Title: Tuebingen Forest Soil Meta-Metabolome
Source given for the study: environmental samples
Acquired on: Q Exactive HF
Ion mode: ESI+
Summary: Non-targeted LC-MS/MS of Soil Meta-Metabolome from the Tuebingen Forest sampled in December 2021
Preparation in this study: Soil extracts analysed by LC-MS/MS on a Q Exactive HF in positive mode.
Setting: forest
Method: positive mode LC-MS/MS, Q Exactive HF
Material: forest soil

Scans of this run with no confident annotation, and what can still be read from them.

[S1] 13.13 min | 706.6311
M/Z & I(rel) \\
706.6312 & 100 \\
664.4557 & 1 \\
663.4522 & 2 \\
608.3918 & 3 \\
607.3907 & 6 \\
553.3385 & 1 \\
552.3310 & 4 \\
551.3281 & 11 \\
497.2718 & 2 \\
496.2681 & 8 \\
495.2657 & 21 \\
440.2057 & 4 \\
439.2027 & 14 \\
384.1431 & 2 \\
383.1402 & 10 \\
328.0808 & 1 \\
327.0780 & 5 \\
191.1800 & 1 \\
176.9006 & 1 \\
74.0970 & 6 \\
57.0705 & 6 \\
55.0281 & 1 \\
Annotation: The ion is C42H85NNaO5+. Another ion of the same compound would help confirm this.

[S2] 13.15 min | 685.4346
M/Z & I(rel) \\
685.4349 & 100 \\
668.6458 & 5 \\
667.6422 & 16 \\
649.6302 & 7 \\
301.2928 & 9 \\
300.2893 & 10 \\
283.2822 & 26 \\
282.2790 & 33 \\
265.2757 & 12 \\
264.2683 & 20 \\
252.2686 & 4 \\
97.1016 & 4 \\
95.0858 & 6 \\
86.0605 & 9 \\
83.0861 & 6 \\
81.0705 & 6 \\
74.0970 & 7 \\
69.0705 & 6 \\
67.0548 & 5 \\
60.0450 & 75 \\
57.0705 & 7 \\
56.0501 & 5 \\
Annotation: Best ion formula, uncertain: C42H63NaO4P+. Another ion of the same compound would help confirm this. Much of the strong signal is not assigned to this ion.

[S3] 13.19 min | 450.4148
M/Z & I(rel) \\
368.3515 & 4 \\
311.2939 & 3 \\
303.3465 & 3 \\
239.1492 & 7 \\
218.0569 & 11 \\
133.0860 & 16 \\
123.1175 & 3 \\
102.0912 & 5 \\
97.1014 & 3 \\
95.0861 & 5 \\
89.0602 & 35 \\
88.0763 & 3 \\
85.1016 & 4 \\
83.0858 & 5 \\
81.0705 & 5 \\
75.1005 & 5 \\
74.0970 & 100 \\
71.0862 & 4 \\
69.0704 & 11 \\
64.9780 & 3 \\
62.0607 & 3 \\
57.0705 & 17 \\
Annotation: Best ion formula, uncertain: C25H56NO5+. (p = 0.66).
Assigned peaks: 95.0861 C7H11+; 85.1016 C6H13+; 83.0858 C6H11+; 81.0705 C6H9+; 69.0704 C5H9+; 57.0705 C4H9+

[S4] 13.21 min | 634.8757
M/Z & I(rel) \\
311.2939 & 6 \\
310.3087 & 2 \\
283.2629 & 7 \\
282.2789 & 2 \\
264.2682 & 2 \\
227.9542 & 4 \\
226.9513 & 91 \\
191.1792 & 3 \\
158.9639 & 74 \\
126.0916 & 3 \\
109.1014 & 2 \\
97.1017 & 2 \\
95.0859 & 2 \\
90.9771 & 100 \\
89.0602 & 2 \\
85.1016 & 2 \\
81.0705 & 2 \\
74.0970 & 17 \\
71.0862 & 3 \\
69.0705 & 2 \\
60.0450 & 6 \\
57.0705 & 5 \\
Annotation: Likely inorganic or metal-containing ion. A better scan would help confirm this. (p = 0.78)

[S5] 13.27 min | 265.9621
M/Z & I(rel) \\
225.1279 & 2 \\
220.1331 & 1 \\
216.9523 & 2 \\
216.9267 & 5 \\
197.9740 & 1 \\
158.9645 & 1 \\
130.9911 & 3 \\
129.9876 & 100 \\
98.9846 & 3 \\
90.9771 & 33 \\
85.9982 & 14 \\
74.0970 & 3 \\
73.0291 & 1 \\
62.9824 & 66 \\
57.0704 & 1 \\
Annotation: Likely inorganic or metal-containing ion. (p = 0.80)

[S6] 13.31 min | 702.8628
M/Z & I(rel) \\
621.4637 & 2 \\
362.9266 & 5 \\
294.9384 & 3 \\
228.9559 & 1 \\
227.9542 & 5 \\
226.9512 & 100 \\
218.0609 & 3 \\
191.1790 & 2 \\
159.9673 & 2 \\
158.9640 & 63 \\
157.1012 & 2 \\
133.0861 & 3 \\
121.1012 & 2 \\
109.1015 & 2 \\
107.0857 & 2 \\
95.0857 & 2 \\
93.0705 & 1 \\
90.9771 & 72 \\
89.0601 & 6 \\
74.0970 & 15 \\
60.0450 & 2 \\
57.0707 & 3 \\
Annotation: Fragments with one fitting formula: 89.0601 C4H9O2+, 74.0970 C4H12N+.

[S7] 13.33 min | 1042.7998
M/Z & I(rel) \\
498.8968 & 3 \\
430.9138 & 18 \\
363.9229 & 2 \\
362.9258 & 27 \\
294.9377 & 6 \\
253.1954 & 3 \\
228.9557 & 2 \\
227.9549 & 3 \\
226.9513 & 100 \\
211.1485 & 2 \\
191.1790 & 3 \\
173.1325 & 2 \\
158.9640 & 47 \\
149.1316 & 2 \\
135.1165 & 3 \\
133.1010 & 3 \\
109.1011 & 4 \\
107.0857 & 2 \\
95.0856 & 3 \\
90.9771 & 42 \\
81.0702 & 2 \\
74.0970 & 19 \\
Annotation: Likely salt cluster ion: C15H11O26F6Na14+. (p = 0.90)

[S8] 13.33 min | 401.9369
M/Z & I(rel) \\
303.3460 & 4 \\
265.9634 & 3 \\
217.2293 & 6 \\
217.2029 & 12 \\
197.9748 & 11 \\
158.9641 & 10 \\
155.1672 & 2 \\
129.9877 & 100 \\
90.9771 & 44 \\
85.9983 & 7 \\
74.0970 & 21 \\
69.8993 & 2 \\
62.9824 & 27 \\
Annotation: Likely inorganic or metal-containing ion. (p = 0.80)

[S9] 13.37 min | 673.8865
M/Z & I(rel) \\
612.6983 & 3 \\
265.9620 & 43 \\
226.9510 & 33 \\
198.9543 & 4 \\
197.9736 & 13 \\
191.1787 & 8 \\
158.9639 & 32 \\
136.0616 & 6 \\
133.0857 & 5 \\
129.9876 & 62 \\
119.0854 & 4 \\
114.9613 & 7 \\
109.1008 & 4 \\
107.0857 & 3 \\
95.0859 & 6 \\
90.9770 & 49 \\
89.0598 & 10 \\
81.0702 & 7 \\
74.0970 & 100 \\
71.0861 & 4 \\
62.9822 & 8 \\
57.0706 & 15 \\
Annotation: Likely inorganic or metal-containing ion. A better scan would help confirm this. (p = 0.78)

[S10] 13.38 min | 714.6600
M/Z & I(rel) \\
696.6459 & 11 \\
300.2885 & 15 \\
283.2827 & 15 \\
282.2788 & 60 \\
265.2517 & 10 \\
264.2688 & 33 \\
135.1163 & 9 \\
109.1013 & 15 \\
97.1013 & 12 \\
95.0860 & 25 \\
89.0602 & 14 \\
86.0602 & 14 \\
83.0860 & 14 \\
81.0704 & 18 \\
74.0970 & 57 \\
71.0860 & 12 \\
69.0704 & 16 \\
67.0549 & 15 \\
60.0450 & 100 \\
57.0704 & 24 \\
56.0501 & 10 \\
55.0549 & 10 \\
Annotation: Tentatively the lipid Cer 43:0;O5 (C43H87NO6, [M+H]+). (p = 0.80).
Assigned peaks: 282.2788 C18H36NO+; 264.2688 C18H34N+; 109.1013 C8H13+; 97.1013 C7H13+; 95.0860 C7H11+; 86.0602 C4H8NO+; 83.0860 C6H11+; 81.0704 C6H9+; 74.0970 C4H12N+; 71.0860 C5H11+; 69.0704 C5H9+; 67.0549 C5H7+; 60.0450 C2H6NO+; 57.0704 C4H9+; 56.0501 C3H6N+; 55.0549 C4H7+

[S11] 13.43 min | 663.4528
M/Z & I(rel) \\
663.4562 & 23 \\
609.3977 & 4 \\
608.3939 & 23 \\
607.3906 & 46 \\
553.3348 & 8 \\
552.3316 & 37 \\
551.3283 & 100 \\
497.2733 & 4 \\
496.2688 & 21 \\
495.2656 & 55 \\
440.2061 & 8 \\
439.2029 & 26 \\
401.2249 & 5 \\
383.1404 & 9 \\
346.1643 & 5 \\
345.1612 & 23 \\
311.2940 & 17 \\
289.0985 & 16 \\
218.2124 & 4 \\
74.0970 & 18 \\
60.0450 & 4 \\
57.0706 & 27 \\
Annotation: [M+H]+ of C42H63O4P, probably Tris(2,4-di-tert-butylphenyl)phosphate, CC(C)(C)c1ccc(OP(=O)(Oc2ccc(C(C)(C)C)cc2C(C)(C)C)Oc2ccc(C(C)(C)C)cc2C(C)(C)C)c(C(C)(C)C)c1. (p = 0.80).
Possible structures for C42H63O4P [M+H]+ (probability): Tris(2,4-di-tert-butylphenyl)phosphate, CC(C)(C)c1ccc(OP(=O)(Oc2ccc(C(C)(C)C)cc2C(C)(C)C)Oc2ccc(C(C)(C)C)cc2C(C)(C)C)c(C(C)(C)C)c1 (0.80); other (0.20)
Assigned peaks: 663.4562 C42H64O4P+ (precursor); 607.3906 C38H56O4P+ loss of C4H8; 551.3283 C34H48O4P+; 495.2656 C30H40O4P+; 439.2029 C26H32O4P+; 401.2249 C24H34O3P+; 383.1404 C22H24O4P+; 345.1612 C20H26O3P+; 289.0985 C16H18O3P+; 57.0706 C4H9+ (piece *C(C)(C)C)

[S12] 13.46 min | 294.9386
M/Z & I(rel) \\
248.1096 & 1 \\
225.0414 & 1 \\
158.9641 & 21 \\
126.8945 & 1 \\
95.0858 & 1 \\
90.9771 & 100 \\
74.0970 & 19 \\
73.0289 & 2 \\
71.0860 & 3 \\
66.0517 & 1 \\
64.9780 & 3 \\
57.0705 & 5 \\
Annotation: Likely inorganic or metal-containing ion. (p = 0.80)

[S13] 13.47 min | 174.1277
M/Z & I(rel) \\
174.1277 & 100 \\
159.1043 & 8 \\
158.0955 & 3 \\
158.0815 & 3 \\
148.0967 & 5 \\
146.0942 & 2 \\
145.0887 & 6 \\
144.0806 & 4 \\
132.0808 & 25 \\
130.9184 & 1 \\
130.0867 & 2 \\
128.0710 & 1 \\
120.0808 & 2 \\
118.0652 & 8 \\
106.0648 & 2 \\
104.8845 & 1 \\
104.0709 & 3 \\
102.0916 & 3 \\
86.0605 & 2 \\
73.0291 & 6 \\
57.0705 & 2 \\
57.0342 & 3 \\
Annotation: C12H16N+; most likely C12H15N as [M+H]+. No structure assigned. A better scan would help confirm this. (p = 0.87).
Possible structures for C12H15N [M+H]+ (probability): 2,2,4-Trimethyl-1,2-dihydroquinoline, CC1=CC(C)(C)Nc2ccccc21 (0.39); other (0.61)
Assigned peaks: 174.1277 C12H16N+ (precursor); 159.1043 C11H13N+•; 144.0806 C10H10N+ loss of C2H6; 132.0808 C9H10N+ loss of C3H6; 120.0808 C8H10N+ loss of C4H6; 118.0652 C8H8N+ loss of C4H8; 106.0648 C7H8N+ loss of C5H8; 57.0705 C4H9+

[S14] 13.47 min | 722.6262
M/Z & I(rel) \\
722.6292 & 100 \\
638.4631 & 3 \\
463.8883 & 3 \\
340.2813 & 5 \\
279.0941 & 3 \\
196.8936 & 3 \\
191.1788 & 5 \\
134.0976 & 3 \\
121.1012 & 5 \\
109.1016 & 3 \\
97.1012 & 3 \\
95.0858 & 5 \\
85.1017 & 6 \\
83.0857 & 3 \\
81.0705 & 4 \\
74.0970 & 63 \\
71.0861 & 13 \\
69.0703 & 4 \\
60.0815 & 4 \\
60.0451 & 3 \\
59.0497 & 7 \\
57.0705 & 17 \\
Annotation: Best ion formula, uncertain: C42H85NNaO6+. (p = 0.53).
Assigned peaks: 722.6292 C42H85NNaO6+ (precursor); 191.1788 C14H23+; 134.0976 C9H12N+; 109.1016 C8H13+; 97.1012 C7H13+; 95.0858 C7H11+; 85.1017 C6H13+; 83.0857 C6H11+; 81.0705 C6H9+; 74.0970 C4H12N+; 71.0861 C5H11+; 69.0703 C5H9+; 60.0815 C3H10N+; 60.0451 C2H6NO+; 59.0497 C3H7O+; 57.0705 C4H9+

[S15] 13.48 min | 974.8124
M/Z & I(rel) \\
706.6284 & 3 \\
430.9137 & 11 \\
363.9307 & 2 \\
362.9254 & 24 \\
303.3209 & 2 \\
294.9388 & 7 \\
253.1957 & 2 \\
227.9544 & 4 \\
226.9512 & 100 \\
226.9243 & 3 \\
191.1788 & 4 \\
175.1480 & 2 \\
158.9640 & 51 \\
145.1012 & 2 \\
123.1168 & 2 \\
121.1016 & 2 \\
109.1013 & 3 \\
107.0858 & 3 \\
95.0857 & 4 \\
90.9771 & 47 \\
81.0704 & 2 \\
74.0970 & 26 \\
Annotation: Likely salt cluster ion: C14H10O24F6Na13+. A better scan would help confirm this. (p = 0.86)

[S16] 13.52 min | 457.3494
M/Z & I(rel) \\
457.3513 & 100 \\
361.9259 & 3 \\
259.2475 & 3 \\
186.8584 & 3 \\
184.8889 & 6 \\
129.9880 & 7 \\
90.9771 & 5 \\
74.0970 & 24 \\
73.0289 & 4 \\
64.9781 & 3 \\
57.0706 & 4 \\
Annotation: Fragments with one fitting formula: 74.0970 C4H12N+, 73.0289 C3H5O2+.

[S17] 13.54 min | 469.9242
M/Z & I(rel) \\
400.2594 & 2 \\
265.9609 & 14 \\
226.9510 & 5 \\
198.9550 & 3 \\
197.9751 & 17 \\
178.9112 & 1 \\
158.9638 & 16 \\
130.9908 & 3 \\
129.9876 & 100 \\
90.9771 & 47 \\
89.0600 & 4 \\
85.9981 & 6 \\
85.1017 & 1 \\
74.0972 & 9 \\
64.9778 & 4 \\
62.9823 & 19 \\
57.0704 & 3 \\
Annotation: Likely inorganic or metal-containing ion. (p = 0.80)

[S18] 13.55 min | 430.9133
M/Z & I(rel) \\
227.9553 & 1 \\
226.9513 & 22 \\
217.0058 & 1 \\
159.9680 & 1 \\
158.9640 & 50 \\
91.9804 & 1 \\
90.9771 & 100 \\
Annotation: Likely salt cluster ion: C6H6O12Na7+. (p = 0.84)

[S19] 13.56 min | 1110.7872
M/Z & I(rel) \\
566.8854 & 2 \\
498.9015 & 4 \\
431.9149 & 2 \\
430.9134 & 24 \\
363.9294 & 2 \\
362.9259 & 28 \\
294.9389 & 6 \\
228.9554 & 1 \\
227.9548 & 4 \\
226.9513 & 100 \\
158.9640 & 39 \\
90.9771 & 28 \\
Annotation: Likely salt cluster ion: C16H12O28F6Na15+. (p = 0.89)

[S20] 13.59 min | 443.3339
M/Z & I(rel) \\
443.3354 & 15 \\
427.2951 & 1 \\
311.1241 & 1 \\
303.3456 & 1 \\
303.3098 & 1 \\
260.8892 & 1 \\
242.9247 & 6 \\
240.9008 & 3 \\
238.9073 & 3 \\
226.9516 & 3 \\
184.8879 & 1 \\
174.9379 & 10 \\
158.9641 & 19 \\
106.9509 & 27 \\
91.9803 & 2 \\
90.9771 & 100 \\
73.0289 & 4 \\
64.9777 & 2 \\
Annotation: Best ion formula, uncertain: C23H48NaO6+. Another ion of the same compound would help confirm this. Much of the strong signal is not assigned to this ion.

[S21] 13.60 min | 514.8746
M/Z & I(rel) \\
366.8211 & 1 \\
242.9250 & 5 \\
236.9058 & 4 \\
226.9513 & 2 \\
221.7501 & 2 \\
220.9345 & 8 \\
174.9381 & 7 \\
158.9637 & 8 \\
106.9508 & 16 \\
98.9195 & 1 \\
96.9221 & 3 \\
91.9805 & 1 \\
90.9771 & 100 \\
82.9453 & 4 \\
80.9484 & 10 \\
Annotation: Likely inorganic or metal-containing ion. (p = 0.80)

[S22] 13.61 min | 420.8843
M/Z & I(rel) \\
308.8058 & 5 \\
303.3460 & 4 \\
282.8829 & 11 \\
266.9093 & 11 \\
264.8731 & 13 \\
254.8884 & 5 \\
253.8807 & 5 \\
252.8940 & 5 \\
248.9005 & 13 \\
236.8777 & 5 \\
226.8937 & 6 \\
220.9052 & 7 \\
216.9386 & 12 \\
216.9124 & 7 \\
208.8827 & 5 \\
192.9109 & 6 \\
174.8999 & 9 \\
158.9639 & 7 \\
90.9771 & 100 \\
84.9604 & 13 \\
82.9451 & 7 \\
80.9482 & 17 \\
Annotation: Likely inorganic or metal-containing ion. (p = 0.80)
